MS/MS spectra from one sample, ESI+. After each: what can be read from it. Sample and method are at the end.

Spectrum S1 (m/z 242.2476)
53.0032	14
55.0553	19 <C4H7+>
57.0346	7 <C3H5O+>
57.0709	100 <C4H9+>
58.0744	6
60.0453	8 <C2H6NO+>
67.0553	13 <C5H7+>
69.0708	16 <C5H9+>
71.0501	10 <C4H7O+>
71.0865	12 <C5H11+>
72.0453	7 <C3H6NO+>
74.0609	27 <C3H8NO+>
79.0550	9 <C6H7+>
81.0709	8 <C6H9+>
88.0764	44 <C4H10NO+>
90.9654	5
91.0551	6
93.0705	6 <C7H9+>
102.0919	17 <C5H12NO+>
105.0699	6
119.0860	6
235.7967	6
Tentatively Pentadecanamide, CCCCCCCCCCCCCCC(N)=O or a related isomer (C15H31NO, [M+H]+). Confidence 0.52. Observed at 677 s.
Chance of each structure for C15H31NO [M+H]+: Pentadecanamide, CCCCCCCCCCCCCCC(N)=O 27%; other 73%

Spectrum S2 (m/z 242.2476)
53.0033	11
55.0553	26 <C4H7+>
57.0346	6 <C3H5O+>
57.0709	100 <C4H9+>
60.0452	6 <C2H6NO+>
67.0551	15 <C5H7+>
69.0708	15 <C5H9+>
71.0500	10 <C4H7O+>
71.0864	8 <C5H11+>
74.0608	21 <C3H8NO+>
79.0549	8 <C6H7+>
81.0708	10 <C6H9+>
83.0864	10 <C6H11+>
88.0763	33 <C4H10NO+>
90.9659	7
91.0548	8
93.0708	10 <C7H9+>
95.0862	6 <C7H11+>
102.0918	12 <C5H12NO+>
105.0705	8
142.0777	7
145.1008	6
Tentatively Pentadecanamide, CCCCCCCCCCCCCCC(N)=O or a related isomer (C15H31NO, [M+H]+). Confidence 0.52. Observed at 687 s.
Chance of each structure for C15H31NO [M+H]+: Pentadecanamide, CCCCCCCCCCCCCCC(N)=O 27%; other 73%

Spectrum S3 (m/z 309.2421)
53.0397	26 <C4H5+>
55.0190	15 <C3H3O+>
55.0553	58 <C4H7+>
67.0551	100 <C5H7+>
69.0708	48 <C5H9+>
71.0864	40 <C5H11+>
79.0550	77 <C6H7+>
81.0343	72 <C5H5O+>
81.0706	83 <C6H9+>
83.0499	33 <C5H7O+>
83.0863	18 <C6H11+>
91.0549	44 <C7H7+>
93.0705	78 <C7H9+>
95.0497	35 <C6H7O+>
95.0861	50 <C7H11+>
97.0653	16 <C6H9O+>
105.0703	55 <C8H9+>
107.0860	31 <C8H11+>
109.1017	20 <C8H13+>
119.0859	17 <C9H11+>
121.1012	17 <C9H13+>
151.1116	19
A weak lead: FA 18:3;O methyl ester, C19H32O3, [M+H]+. Confidence 0.62. Observed at 688 s.

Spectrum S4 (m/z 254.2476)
53.0033	5 <C3HO+>
53.0398	5 <C4H5+>
55.0189	12 <C3H3O+>
55.0553	100 <C4H7+>
57.0709	49 <C4H9+>
67.0552	24 <C5H7+>
69.0708	78 <C5H9+>
71.0866	12 <C5H11+>
72.0452	9 <C3H6NO+>
79.0551	16 <C6H7+>
81.0707	25 <C6H9+>
83.0501	6 <C5H7O+>
83.0863	30 <C6H11+>
86.0607	10 <C4H8NO+>
91.0549	8 <C7H7+>
93.0704	18 <C7H9+>
95.0862	13 <C7H11+>
97.0656	12 <C6H9O+>
97.1015	10 <C7H13+>
100.0764	5 <C5H10NO+>
107.0859	9 <C8H11+>
111.0810	6 <C7H11O+>
A weak lead: FA 16:1 amide, C16H31NO, [M+H]+. Confidence 0.68. Observed at 694 s.

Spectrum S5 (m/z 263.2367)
53.0395	5 <C4H5+>
55.0553	18 <C4H7+>
57.0709	7 <C4H9+>
65.0394	5 <C5H5+>
67.0552	100 <C5H7+>
68.0584	6
69.0708	11 <C5H9+>
79.0550	23 <C6H7+>
81.0706	80 <C6H9+>
82.0740	6
83.0862	5 <C6H11+>
91.0549	19 <C7H7+>
93.0705	17 <C7H9+>
95.0861	56 <C7H11+>
96.0896	3
97.0650	3
105.0705	13 <C8H9+>
107.0858	7 <C8H11+>
109.1015	15 <C8H13+>
119.0859	7 <C9H11+>
121.1019	3
133.1010	4
C18H31O+; most likely C18H30O as [M+H]+. No structure assigned. Likely class: Fatty Acyls. Confidence 0.83. Observed at 698 s.

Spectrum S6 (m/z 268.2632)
53.0032	6 <C3HO+>
55.0188	8 <C3H3O+>
55.0553	100 <C4H7+>
57.0709	56 <C4H9+>
67.0552	32 <C5H7+>
69.0708	91 <C5H9+>
70.0741	6
71.0865	13 <C5H11+>
72.0815	8 <C4H10N+>
79.0549	19 <C6H7+>
81.0706	30 <C6H9+>
83.0499	6 <C5H7O+>
83.0863	42 <C6H11+>
86.0606	11 <C4H8NO+>
93.0705	21 <C7H9+>
95.0860	24 <C7H11+>
97.0654	10 <C6H9O+>
97.1017	14 <C7H13+>
100.0765	4 <C5H10NO+>
107.0858	9 <C8H11+>
109.1017	7 <C8H13+>
111.0810	5 <C7H11O+>
Ion formula probably C17H34NO+. This spectrum alone may not be enough to confirm it. Confidence 0.81. Observed at 701 s.

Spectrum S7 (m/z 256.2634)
53.0033	14
55.0553	21 <C4H7+>
57.0347	5 <C3H5O+>
57.0709	100 <C4H9+>
67.0551	9 <C5H7+>
69.0706	13 <C5H9+>
71.0500	17 <C4H7O+>
71.0864	23 <C5H11+>
72.0453	6 <C3H6NO+>
74.0609	22 <C3H8NO+>
83.0863	5 <C6H11+>
86.0603	6 <C4H8NO+>
88.0764	62 <C4H10NO+>
90.9663	6
102.0919	22 <C5H12NO+>
116.1076	10 <C6H14NO+>
[M+H]+ of C16H33NO; probably Palmitamide, CCCCCCCCCCCCCCCC(N)=O or a near isomer. Likely class: Fatty Acyls. Confidence 0.85. Observed at 704 s.
Chance of each structure for C16H33NO [M+H]+: Palmitamide, CCCCCCCCCCCCCCCC(N)=O 85%; other 15%

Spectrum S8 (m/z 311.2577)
55.0189	51 <C3H3O+>
55.0553	65 <C4H7+>
57.0344	11 <C3H5O+>
57.0709	45 <C4H9+>
67.0552	96 <C5H7+>
69.0708	70 <C5H9+>
71.0864	34 <C5H11+>
79.0550	51 <C6H7+>
81.0706	100 <C6H9+>
83.0499	18 <C5H7O+>
83.0863	36 <C6H11+>
91.0547	20 <C7H7+>
93.0705	66 <C7H9+>
95.0861	78 <C7H11+>
96.0895	8
97.0654	13 <C6H9O+>
97.1019	15 <C7H13+>
105.0704	9 <C8H9+>
107.0859	38 <C8H11+>
109.1015	28 <C8H13+>
121.1015	28 <C9H13+>
135.1168	11 <C10H15+>
A weak lead: FA 18:2;O methyl ester, C19H34O3, [M+H]+. Confidence 0.52. Observed at 707 s.

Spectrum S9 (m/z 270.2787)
53.0032	12
55.0553	19 <C4H7+>
57.0345	5 <C3H5O+>
57.0709	100 <C4H9+>
58.0298	7 <C2H4NO+>
58.0741	6
60.0454	7 <C2H6NO+>
67.0551	11 <C5H7+>
69.0708	23 <C5H9+>
71.0499	11 <C4H7O+>
71.0865	16 <C5H11+>
72.0453	4 <C3H6NO+>
74.0608	25 <C3H8NO+>
79.0552	6 <C6H7+>
81.0707	10 <C6H9+>
83.0861	9 <C6H11+>
88.0764	46 <C4H10NO+>
91.0551	6
102.0919	22 <C5H12NO+>
107.0856	5 <C8H11+>
116.1076	8 <C6H14NO+>
203.9142	5
Tentatively Heptadecanamide, CCCCCCCCCCCCCCCCC(N)=O or a related isomer (C17H35NO, [M+H]+). Confidence 0.55. Observed at 712 s.
Chance of each structure for C17H35NO [M+H]+: Heptadecanamide, CCCCCCCCCCCCCCCCC(N)=O 55%; other 45%

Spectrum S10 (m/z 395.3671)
57.0709	39 <C4H9+>
67.0552	39 <C5H7+>
69.0708	52 <C5H9+>
71.0864	30 <C5H11+>
81.0707	100 <C6H9+>
83.0864	24 <C6H11+>
85.1020	17 <C6H13+>
91.0548	27 <C7H7+>
93.0705	28 <C7H9+>
95.0861	66 <C7H11+>
105.0704	44 <C8H9+>
107.0860	36 <C8H11+>
109.1016	37 <C8H13+>
117.0700	23 <C9H9+>
119.0857	25 <C9H11+>
123.1171	18 <C9H15+>
131.0857	35 <C10H11+>
133.1012	48 <C10H13+>
145.1011	76 <C11H13+>
147.1166	40
157.1009	20
159.1167	64
C29H47+; most likely C29H50O2 as [M+H-2H2O]+. No structure assigned. Confidence 0.86. Observed at 726 s.

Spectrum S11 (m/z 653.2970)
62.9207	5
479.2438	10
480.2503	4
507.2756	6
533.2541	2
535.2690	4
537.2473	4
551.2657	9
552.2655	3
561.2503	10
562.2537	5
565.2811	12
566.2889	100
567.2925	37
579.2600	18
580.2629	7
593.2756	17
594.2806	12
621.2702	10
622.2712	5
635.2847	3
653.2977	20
C37H41N4O7+; most likely C37H40N4O7 as [M+H]+. No structure assigned. Observed at 730 s.

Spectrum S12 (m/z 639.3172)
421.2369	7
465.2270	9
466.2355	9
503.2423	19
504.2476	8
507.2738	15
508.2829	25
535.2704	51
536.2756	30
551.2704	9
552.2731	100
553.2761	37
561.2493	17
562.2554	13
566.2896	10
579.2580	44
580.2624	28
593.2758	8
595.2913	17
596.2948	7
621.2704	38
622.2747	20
Ion formula probably C37H43N4O6+. Observed at 731 s.

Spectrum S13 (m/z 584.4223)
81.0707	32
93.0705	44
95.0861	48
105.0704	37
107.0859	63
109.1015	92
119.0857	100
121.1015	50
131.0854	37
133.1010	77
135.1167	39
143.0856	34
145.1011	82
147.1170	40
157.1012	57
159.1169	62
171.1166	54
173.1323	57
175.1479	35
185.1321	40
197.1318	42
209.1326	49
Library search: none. No formula scored well. Small ions: 121.1015 C9H13+, 109.1015 C8H13+, 107.0859 C8H11+, 105.0704 C8H9+, 95.0861 C7H11+, 93.0705 C7H9+, 81.0707 C6H9+. Observed at 734 s.

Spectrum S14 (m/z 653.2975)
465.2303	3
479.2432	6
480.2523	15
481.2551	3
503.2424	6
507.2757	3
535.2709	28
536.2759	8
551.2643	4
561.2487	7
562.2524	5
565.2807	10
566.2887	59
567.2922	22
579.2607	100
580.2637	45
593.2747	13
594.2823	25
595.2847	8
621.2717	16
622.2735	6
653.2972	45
C37H41N4O7+; most likely C37H40N4O7 as [M+H]+. No structure assigned. Observed at 739 s.

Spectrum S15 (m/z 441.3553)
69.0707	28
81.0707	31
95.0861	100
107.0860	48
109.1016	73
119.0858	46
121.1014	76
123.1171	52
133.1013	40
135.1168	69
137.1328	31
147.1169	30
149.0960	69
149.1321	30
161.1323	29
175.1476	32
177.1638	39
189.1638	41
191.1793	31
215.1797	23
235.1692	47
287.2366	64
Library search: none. No formula scored well. Small ions: 123.1171 C9H15+, 121.1014 C9H13+, 119.0858 C9H11+, 109.1016 C8H13+, 107.0860 C8H11+, 95.0861 C7H11+, 81.0707 C6H9+, 69.0707 C5H9+. Observed at 740 s.

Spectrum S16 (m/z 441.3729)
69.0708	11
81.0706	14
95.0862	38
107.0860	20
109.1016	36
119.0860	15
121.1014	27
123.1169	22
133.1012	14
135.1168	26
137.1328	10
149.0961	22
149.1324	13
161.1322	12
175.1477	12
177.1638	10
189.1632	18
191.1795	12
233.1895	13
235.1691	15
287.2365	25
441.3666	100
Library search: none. Formula candidates: C30H49O2+ 0.87. Under C30H49O2+: assigned ions: 149.1324 C11H17+, 149.0961 C10H13O+, 137.1328 C10H17+, 135.1168 C10H15+, 133.1012 C10H13+, 123.1169 C9H15+, 121.1014 C9H13+, 119.0860 C9H11+, 109.1016 C8H13+, 107.0860 C8H11+, 95.0862 C7H11+, 81.0706 C6H9+, 69.0708 C5H9+. Observed at 741 s.

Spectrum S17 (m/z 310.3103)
55.0553	69 <C4H7+>
57.0709	59 <C4H9+>
67.0551	41 <C5H7+>
69.0708	100 <C5H9+>
71.0864	21 <C5H11+>
79.0550	28 <C6H7+>
81.0706	40 <C6H9+>
83.0863	49 <C6H11+>
86.0607	13 <C4H8NO+>
91.0548	25 <C7H7+>
93.0705	52 <C7H9+>
95.0496	18 <C6H7O+>
95.0861	54 <C7H11+>
97.0653	22 <C6H9O+>
97.1016	21 <C7H13+>
105.0703	35 <C8H9+>
107.0860	26 <C8H11+>
109.1019	12 <C8H13+>
119.0856	24 <C9H11+>
121.1015	15 <C9H13+>
131.0856	14
133.1011	13 <C10H13+>
A weak lead: FA 20:1 amide, C20H39NO, [M+H]+. Confidence 0.68. Observed at 743 s.

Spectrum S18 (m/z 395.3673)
57.0709	34 <C4H9+>
67.0552	29 <C5H7+>
69.0708	54 <C5H9+>
71.0864	31 <C5H11+>
81.0706	100 <C6H9+>
83.0863	24 <C6H11+>
91.0549	24 <C7H7+>
93.0704	30 <C7H9+>
95.0861	57 <C7H11+>
97.1017	21 <C7H13+>
105.0703	40 <C8H9+>
107.0859	36 <C8H11+>
109.1015	35 <C8H13+>
117.0700	23 <C9H9+>
119.0857	25 <C9H11+>
121.1013	18 <C9H13+>
131.0854	30 <C10H11+>
133.1012	48 <C10H13+>
145.1010	73
147.1167	33
157.1010	21
159.1167	61
C29H47+; most likely C29H50O2 as [M+H-2H2O]+. No structure assigned. Confidence 0.86. Observed at 744 s.

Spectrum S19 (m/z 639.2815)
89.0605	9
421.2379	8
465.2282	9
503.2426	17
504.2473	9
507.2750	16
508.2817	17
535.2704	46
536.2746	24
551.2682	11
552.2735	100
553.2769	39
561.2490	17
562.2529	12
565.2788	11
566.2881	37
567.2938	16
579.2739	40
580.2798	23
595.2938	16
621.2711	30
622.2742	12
Ion formula probably C36H39N4O7+. This spectrum alone may not be enough to confirm it. Observed at 748 s.

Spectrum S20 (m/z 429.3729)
57.0709	34 <C4H9+>
69.0708	48 <C5H9+>
71.0864	38 <C5H11+>
81.0706	100 <C6H9+>
83.0863	27 <C6H11+>
85.1019	25 <C6H13+>
93.0705	23 <C7H9+>
95.0861	86 <C7H11+>
97.1017	25 <C7H13+>
107.0860	37 <C8H11+>
109.1016	47 <C8H13+>
121.1015	22 <C9H13+>
123.1170	21 <C9H15+>
133.1012	20 <C10H13+>
135.1167	29 <C10H15+>
145.1012	23 <C11H13+>
147.1168	26 <C11H15+>
157.1010	25
159.1165	30
163.1121	18 <C11H15O+>
175.1117	42
411.3624	19
Tentatively CCC(CCC(C)C1CCC2C3C(=O)C=C4CC(O)CCC4(C)C3CCC12C)C(C)C or a related isomer (C29H48O2, [M+H]+). Likely class: Steroids and steroid derivatives. Confidence 0.51. Observed at 748 s.
Chance of each structure for C29H48O2 [M+H]+: CCC(CCC(C)C1CCC2C3C(=O)C=C4CC(O)CCC4(C)C3CCC12C)C(C)C 34%; Stigmastane-3,6-dione, CCC(CCC(C)C1CCC2C3CC(=O)C4CC(=O)CCC4(C)C3CCC12C)C(C)C 8%; CCC(CCC(C)C1CCC2C3C(C=O)=C4CC(O)CCC4(C)C3CCC12C)C(C)C 4%; CCC(CCC(C)C1CCC2C3C(=O)C(=O)C4CCCCC4(C)C3CCC12C)C(C)C 3%; other 51%

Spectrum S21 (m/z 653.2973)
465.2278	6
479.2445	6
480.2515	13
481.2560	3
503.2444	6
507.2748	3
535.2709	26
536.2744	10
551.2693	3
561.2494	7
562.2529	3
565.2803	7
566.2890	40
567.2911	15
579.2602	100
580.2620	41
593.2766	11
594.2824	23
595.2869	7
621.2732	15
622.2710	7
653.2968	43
C37H41N4O7+; most likely C37H40N4O7 as [M+H]+. No structure assigned. Observed at 749 s.

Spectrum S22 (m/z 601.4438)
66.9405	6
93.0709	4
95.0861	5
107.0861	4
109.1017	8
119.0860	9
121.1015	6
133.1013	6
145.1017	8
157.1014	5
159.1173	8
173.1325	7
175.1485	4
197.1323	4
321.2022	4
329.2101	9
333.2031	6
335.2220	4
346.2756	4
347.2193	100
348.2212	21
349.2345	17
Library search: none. No formula scored well. Small ions: 159.1173 C12H15+, 145.1017 C11H13+, 121.1015 C9H13+, 119.0860 C9H11+, 109.1017 C8H13+, 95.0861 C7H11+. Observed at 750 s.

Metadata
Organism: Desmonostoc muscorum
MS platform: Q Exactive Focus
Preparation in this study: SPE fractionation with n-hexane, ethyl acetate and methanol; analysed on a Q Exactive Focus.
Study design: Solid-phase extraction fractions of increasing polarity (n-hexane, ethyl acetate, methanol) from the cyanobacterium Desmonostoc muscorum LEGE 12446 were analysed by LC-MS/MS for natural products.
Sample: method: Q Exactive Focus; strain: LEGE 12446; material: cyanobacterial biomass extract
Data set: Desmonostoc muscorum LEGE 12446
Tags: Cyanobacteria, Natural Products
